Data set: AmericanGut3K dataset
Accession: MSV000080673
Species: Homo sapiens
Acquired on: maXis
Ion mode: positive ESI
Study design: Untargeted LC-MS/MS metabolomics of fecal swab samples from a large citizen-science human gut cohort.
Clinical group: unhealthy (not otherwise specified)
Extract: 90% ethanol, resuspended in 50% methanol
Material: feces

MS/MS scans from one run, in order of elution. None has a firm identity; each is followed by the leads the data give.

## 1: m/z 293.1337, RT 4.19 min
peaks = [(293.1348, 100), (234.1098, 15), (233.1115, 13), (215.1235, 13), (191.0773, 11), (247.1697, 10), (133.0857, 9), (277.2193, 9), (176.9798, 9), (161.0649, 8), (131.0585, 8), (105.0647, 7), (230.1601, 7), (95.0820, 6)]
Best ion formula, uncertain: C14H22NaO5+. A better scan would help confirm this.

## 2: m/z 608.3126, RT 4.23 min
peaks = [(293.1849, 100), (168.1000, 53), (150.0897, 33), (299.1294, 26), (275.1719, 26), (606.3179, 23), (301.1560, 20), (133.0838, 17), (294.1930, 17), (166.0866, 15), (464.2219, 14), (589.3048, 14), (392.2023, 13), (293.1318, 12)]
Formula: undetermined. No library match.

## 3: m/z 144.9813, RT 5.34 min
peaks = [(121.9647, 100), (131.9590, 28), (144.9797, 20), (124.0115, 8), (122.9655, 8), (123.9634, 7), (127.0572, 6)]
Reads as inorganic or metal-containing ion. (p = 0.80)

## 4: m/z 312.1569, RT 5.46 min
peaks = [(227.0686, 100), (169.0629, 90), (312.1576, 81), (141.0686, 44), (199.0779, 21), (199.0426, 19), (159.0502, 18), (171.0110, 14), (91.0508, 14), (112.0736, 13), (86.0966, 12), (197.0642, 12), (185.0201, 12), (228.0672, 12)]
Low-mass fragments fit 141.0686 C11H9+, 86.0966 C5H12N+. Formula: undetermined. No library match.

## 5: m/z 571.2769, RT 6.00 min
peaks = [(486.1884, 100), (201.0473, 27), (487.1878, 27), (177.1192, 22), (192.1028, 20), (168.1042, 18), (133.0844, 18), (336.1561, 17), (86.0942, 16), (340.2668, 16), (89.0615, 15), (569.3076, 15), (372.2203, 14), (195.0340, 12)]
Best ion formula, uncertain: C34H39N2O6+. A better scan would help confirm this.

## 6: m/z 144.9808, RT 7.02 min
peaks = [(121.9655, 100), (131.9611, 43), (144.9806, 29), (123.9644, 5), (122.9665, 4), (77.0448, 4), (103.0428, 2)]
Reads as inorganic or metal-containing ion. (p = 0.80)

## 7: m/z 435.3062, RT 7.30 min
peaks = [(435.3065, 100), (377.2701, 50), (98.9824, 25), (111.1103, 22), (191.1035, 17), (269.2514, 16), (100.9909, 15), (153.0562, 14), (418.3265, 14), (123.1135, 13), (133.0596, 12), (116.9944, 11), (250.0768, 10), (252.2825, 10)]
Best ion formula, uncertain: C24H44NaO5+. Another ion of the same compound would help confirm this.

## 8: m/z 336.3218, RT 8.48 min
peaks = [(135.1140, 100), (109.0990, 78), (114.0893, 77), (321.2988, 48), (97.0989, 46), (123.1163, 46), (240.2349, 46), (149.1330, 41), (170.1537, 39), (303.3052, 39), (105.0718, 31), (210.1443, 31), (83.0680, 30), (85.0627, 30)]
Low-mass fragments fit 123.1163 C9H15+. Formula: undetermined. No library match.

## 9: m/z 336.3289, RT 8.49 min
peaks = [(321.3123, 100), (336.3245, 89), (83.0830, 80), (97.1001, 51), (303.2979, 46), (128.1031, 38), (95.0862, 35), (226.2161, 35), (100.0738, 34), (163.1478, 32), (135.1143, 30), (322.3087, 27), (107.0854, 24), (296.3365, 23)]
Low-mass fragments fit 107.0854 C8H11+, 97.1001 C7H13+. Formula: undetermined. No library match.

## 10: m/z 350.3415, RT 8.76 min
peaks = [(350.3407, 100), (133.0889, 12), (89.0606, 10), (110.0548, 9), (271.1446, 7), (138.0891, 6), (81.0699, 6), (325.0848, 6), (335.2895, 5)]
Best ion formula, uncertain: C23H44NO+. A better scan would help confirm this.

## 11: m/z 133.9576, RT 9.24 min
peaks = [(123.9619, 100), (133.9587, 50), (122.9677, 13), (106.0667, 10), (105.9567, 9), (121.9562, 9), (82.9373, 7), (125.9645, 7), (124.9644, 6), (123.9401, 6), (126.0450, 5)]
Reads as inorganic or metal-containing ion. (p = 0.80)

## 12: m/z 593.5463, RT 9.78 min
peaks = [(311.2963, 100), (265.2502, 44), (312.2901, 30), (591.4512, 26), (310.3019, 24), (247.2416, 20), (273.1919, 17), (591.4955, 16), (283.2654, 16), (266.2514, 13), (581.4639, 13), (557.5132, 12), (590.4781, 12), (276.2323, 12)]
Best ion formula, uncertain: C38H73O4+. A better scan would help confirm this.

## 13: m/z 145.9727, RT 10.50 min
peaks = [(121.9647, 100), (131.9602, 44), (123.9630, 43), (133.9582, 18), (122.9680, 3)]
Reads as inorganic or metal-containing ion. (p = 0.80)
